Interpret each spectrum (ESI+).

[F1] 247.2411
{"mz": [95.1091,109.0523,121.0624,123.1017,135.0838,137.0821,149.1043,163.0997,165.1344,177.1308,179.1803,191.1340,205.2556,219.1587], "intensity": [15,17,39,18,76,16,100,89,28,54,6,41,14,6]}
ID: Composition C18H31+; not identified further. A better scan would help confirm this. Much of the strong signal is not assigned to this ion. Retention time: 1566 s.

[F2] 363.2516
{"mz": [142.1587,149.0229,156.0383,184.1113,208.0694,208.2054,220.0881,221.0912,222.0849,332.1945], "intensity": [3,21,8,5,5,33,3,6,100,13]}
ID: Composition C22H35O4+; not identified further. A better scan would help confirm this. Retention time: 1569 s.

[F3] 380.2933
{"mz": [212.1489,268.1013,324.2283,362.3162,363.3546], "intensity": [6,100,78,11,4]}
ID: Composition C26H38NO+; not identified further. A better scan would help confirm this. Retention time: 1585 s.

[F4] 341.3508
{"mz": [95.0854,97.1011,107.8459,109.1009,111.1163,123.1168,137.1315,175.8724,183.0623,201.0192,209.0791,212.0482,262.7263,285.2785,296.2909,310.3095,324.9850,325.9855], "intensity": [100,38,10,72,14,34,13,10,10,11,10,10,10,29,11,14,56,20], "ann": ["C7H11+","C7H13+","","C8H13+","C8H15+","C9H15+","C10H17+","","","","","","","","","C20H40NO+","",""]}
ID: Tentative composition C21H45N2O+. Estimated probability 0.66. Retention time: 1594 s.
Candidates for C21H44N2O [M+H]+, with the chance of each: N-[3-(dimethylamino)propyl]hexadecanamide, CCCCCCCCCCCCCCCC(=O)NCCCN(C)C 0.14; not listed 0.86

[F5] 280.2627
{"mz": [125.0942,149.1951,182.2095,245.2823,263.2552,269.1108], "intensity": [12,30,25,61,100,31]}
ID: Tentative composition C18H34NO+. Retention time: 1613 s.

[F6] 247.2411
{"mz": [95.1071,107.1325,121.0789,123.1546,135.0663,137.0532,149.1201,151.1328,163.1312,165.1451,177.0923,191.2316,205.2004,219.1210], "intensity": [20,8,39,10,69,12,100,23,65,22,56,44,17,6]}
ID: Composition C18H31+; not identified further. A better scan would help confirm this. Much of the strong signal is not assigned to this ion. Retention time: 1629 s.

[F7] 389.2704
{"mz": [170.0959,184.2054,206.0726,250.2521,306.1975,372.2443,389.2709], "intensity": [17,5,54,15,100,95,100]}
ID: Precursor loses NH3 to 372.2443. Fragments with one fitting formula: 170.0959 C12H12N+. Tentative formulas, best first: C24H38ClN2+ (100% of fragment height). Retention time: 1637 s.

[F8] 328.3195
{"mz": [95.0853,97.1010,109.1009,111.1165,123.1165,137.1323,267.2672,310.3096,311.2936,328.3200], "intensity": [16,8,11,5,6,3,6,30,100,93], "ann": ["C7H11+","C7H13+","C8H13+","C8H15+","C9H15+","","C18H35O+","C20H40NO+","C20H39O2+","precursor"]}
ID: [M+H]+ of C20H41NO2; probably NAE 18:0, CCCCCCCCCCCCCCCCCC(=O)NCCO or a near isomer. Likely class: Organonitrogen compounds. Estimated probability 0.70. Retention time: 1657 s.
Candidates for C20H41NO2 [M+H]+, with the chance of each: NAE 18:0, CCCCCCCCCCCCCCCCCC(=O)NCCO 0.70; not listed 0.30

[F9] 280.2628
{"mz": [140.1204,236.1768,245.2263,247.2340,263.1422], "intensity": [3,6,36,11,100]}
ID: Tentative composition C18H34NO+. Much of the strong signal is not assigned to this ion. Retention time: 1673 s.

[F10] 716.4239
{"mz": [97.9080,115.0742,117.0905,128.9538,135.0800,137.0952,149.0958,151.0750,163.1490,175.1320,179.1405,184.0730,189.1279,191.1425,207.1372,236.1957,353.9514,610.2903], "intensity": [3,5,8,6,13,4,11,54,6,5,3,10,4,100,45,3,4,3], "ann": ["","C6H11O2+","C6H13O2+","","C9H11O+","C9H13O+","C10H13O+","C9H11O2+","","C9H19O3+","","","C13H17O+","C13H19O+","C13H19O2+","","",""]}
ID: Tentative composition C42H58N3O7+. Estimated probability 0.67. Retention time: 1676 s.
Candidates for C42H57N3O7 [M+H]+, with the chance of each: Cc1cc(C(C)(C)C)c(O)c(C)c1Cn1c(=O)n(Cc2c(C)cc(C(C)(C)C)c(O)c2C)c(=O)n(Cc2c(C)c(O)c(C(C)(C)C)c(O)c2C)c1=O (in silico) 0.16; not listed 0.84

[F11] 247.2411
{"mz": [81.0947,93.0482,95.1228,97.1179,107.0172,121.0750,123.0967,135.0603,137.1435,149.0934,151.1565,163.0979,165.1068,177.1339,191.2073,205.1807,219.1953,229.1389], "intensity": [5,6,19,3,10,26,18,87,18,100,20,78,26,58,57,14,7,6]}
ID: Composition C18H31+; not identified further. A better scan would help confirm this. Much of the strong signal is not assigned to this ion. Retention time: 1691 s.

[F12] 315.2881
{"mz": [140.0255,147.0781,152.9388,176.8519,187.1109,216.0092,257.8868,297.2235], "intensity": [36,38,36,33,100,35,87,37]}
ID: Tentative composition C19H39O3+. A better scan would help confirm this. Retention time: 1692 s.

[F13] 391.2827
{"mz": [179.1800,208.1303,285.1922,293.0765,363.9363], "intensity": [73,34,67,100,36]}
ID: Composition C24H39O4+; not identified further. Retention time: 1717 s.

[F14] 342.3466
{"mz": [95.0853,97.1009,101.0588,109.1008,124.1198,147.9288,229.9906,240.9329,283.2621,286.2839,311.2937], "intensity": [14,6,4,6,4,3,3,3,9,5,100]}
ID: Fragments with one fitting formula: 109.1008 C8H13+, 97.1009 C7H13+, 95.0853 C7H11+. Tentative formulas, best first: C20H44N3O+ (75% of fragment height). Retention time: 1744 s.

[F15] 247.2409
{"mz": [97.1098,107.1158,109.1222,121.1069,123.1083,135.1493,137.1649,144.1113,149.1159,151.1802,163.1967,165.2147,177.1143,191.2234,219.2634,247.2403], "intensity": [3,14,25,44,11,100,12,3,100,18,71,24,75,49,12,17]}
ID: Composition C18H31+; not identified further. A better scan would help confirm this. Much of the strong signal is not assigned to this ion. Retention time: 1759 s.

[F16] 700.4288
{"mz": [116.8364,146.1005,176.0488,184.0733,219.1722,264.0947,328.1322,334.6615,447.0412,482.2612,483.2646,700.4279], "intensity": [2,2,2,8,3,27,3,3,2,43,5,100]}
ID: Tentative composition C42H58N3O6+. Another ion of the same compound would help confirm this. Retention time: 1763 s.

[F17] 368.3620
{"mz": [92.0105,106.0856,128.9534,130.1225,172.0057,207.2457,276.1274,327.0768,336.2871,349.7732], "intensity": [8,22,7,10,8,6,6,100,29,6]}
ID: Fragments with one fitting formula: 130.1225 C7H16NO+, 106.0856 C4H12NO2+. Retention time: 1772 s.

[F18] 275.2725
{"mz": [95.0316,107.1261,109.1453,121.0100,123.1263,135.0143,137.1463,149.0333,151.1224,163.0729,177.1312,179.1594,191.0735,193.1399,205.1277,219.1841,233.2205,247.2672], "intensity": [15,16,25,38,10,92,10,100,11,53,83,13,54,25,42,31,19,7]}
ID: Composition C20H35+; not identified further. A better scan would help confirm this. Much of the strong signal is not assigned to this ion. Retention time: 1775 s.

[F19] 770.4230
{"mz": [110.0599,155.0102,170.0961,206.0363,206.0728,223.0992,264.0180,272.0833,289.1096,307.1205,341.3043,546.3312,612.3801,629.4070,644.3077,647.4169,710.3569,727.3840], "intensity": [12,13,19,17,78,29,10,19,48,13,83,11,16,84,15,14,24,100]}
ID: Precursor loses C2H8NO4P to 629.4070. Fragments with one fitting formula: 170.0961 C12H12N+, 110.0599 C6H8NO+. Retention time: 1786 s.

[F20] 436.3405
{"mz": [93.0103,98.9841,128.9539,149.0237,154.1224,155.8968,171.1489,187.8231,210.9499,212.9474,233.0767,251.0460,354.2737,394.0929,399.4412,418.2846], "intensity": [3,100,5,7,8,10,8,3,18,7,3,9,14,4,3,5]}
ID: Tentative composition C26H46NO4+. A better scan would help confirm this. Much of the strong signal is not assigned to this ion. Retention time: 1795 s.

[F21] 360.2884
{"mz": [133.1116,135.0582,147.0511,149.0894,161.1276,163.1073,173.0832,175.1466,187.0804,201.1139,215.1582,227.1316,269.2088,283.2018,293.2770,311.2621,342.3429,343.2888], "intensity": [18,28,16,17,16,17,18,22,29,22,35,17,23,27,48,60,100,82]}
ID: Composition C23H38NO2+; not identified further. A better scan would help confirm this. Much of the strong signal is not assigned to this ion. Retention time: 1799 s.

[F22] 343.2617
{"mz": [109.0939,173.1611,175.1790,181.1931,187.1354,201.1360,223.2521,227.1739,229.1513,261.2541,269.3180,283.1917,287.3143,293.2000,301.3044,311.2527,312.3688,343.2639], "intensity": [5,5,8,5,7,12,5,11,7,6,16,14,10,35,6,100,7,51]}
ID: Composition C23H35O2+; not identified further. A better scan would help confirm this. Much of the strong signal is not assigned to this ion. Retention time: 1808 s.

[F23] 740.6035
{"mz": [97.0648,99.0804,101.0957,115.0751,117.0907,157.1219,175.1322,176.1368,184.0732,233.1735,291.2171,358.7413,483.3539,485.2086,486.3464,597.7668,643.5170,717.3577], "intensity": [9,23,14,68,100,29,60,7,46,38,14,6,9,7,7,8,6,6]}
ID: Fragments with one fitting formula: 157.1219 C9H17O2+, 117.0907 C6H13O2+, 115.0751 C6H11O2+, 99.0804 C6H11O+, 97.0648 C6H9O+. Tentative formulas, best first: C43H82NO8+ (76% of fragment height). Retention time: 1820 s.

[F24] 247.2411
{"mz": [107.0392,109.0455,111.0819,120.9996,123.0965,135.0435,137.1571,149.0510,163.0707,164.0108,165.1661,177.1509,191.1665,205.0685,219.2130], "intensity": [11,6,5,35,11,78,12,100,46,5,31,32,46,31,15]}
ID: Composition C18H31+; not identified further. A better scan would help confirm this. Much of the strong signal is not assigned to this ion. Retention time: 1824 s.

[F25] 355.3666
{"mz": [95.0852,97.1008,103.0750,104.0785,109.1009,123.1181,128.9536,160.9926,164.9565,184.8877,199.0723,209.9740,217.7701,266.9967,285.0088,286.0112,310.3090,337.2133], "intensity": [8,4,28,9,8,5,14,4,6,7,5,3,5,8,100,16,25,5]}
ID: Likely siloxane background ion. Estimated probability 0.95. Retention time: 1834 s.

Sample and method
Organism: Mus musculus
Acquired on: LTQ Orbitrap Velos
Method: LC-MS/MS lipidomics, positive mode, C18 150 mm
Material: brain cortex
Strain: C57BL/6J
Extract: MPLEx chloroform/methanol, lipid phase
Time: 4 days
Treatment: mock (PBS)
Data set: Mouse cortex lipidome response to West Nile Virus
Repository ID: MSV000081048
